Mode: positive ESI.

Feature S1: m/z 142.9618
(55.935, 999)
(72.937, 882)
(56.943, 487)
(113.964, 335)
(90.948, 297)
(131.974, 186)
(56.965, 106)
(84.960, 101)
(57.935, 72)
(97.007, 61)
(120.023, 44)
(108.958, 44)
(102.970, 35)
Reads as inorganic or metal-containing ion. Retention time: 0.8 min.

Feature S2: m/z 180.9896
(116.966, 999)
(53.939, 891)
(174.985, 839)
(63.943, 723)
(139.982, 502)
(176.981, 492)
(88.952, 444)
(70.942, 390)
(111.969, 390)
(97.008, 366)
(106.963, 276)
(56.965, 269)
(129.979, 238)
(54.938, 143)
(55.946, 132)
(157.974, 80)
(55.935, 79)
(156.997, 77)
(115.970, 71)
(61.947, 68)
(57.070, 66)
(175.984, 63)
Reads as inorganic or metal-containing ion. Retention time: 0.3 min.

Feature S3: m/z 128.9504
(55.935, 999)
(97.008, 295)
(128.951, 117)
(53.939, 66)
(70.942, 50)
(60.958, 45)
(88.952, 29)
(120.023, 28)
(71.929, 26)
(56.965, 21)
Probably not a sample metabolite as such: iron adduct ion, FeC2H3NO2+. Retention time: 0.1 min.

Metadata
Species: Homo sapiens
MS platform: Q Exactive
Study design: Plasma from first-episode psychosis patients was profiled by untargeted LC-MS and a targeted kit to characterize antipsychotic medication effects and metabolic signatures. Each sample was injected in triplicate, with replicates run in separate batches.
Clinical group: first episode psychosis
Material: plasma
Dataset: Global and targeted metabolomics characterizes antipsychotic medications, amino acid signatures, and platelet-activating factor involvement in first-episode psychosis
